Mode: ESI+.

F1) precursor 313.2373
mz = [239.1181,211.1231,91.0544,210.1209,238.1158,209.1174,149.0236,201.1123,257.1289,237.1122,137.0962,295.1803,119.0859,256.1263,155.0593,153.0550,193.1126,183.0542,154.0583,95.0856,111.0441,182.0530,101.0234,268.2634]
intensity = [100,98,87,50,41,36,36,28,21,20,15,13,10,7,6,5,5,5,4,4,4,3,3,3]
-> Ion formula C18H33O4+; adduct and structure open. A better scan would help confirm this. Much of the strong signal is not assigned to this ion. Eluted at 638 s.

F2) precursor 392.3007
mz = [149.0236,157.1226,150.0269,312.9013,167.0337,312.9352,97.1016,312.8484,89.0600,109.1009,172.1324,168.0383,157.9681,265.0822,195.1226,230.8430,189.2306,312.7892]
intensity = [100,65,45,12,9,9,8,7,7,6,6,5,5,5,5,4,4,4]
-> Ion formula probably C20H42NO6+. Another ion of the same compound would help confirm this. Eluted at 650 s.

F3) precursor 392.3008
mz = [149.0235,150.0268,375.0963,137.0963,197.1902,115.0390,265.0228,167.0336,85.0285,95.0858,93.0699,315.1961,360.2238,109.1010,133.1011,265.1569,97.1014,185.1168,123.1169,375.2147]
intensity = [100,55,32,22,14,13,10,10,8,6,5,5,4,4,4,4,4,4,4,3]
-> Ion formula probably C20H42NO6+. Another ion of the same compound would help confirm this. Eluted at 624 s.

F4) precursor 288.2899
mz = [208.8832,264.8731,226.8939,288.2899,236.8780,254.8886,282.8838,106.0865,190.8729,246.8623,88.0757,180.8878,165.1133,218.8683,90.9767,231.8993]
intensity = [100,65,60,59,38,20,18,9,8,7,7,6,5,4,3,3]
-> Likely formula C17H34O2 ([M+NH4]+, ion C17H38NO2+). Much of the strong signal is not assigned to this ion. Eluted at 782 s.

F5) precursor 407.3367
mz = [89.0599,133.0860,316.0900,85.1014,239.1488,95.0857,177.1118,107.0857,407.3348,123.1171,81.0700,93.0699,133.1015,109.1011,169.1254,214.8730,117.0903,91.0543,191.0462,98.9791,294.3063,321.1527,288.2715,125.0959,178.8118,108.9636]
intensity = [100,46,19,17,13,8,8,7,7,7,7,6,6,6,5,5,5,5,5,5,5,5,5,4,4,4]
annotation = ["","","","C6H13+","C10H23O6+","C7H11+","","C8H11+","precursor","C9H15+","C6H9+","C7H9+","C10H13+","C8H13+","","","C6H13O2+","C7H7+","","","","","","C8H13O+","",""]
-> [M+H]+ of C22H46O6; a weak lead is Laureth-5, CCCCCCCCCCCCOCCOCCOCCOCCOCCO or something close to it. Likely class: Organooxygen compounds. Estimated probability 0.53. Eluted at 647 s.
Structure candidates for C22H46O6 [M+H]+, most likely first: Laureth-5, CCCCCCCCCCCCOCCOCCOCCOCCOCCO (0.29); not listed (0.71)

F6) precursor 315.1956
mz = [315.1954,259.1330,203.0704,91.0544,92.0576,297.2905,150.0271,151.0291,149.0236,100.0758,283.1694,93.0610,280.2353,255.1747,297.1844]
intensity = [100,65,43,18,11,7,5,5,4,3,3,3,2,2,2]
annotation = ["precursor","C16H19O3+ (C4H8 lost)","C12H11O3+","C7H7+","","","","","C8H5O3+","","C19H23O2+ (CH4O lost)","","","",""]
-> Likely formula C20H26O3 ([M+H]+, ion C20H27O3+). Estimated probability 0.83. Eluted at 627 s.

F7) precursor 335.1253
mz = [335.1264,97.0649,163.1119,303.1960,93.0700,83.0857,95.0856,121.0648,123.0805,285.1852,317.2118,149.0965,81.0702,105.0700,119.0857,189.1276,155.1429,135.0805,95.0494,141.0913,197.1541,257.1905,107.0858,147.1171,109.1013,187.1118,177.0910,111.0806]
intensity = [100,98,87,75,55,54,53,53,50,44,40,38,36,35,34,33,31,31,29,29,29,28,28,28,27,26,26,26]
annotation = ["precursor","C6H9O+","C11H15O+","","C7H9+","C6H11+","C7H11+","C8H9O+","C8H11O+","","","C10H13O+","C6H9+","C8H9+","C9H11+","C13H17O+","","C9H11O+","C6H7O+","C8H13O2+","","","C8H11+","C11H15+","C8H13+","C13H15O+","C11H13O2+","C7H11O+"]
-> Ion formula probably C19H20NaO4+. Estimated probability 0.54. Eluted at 627 s.

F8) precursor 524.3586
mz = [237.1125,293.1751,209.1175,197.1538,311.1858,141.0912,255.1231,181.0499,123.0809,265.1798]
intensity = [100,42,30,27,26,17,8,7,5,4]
annotation = ["C13H17O4+","C17H25O4+","C12H17O3+","C12H21O2+","C17H27O5+","C8H13O2+","C13H19O5+","C9H9O4+","C8H11O+","C16H25O3+"]
-> Likely formula C29H46O7 ([M+NH4]+, ion C29H50NO7+). Estimated probability 0.76. Eluted at 652 s.

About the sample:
Source given for the study: Ocean Environmental Samples
Mass spectrometer: Q Exactive
Method: Q Exactive LC-MS
Dataset: 220420 PlumesBlooms EnvMetabOrbi
Tags: Ocean
Accession: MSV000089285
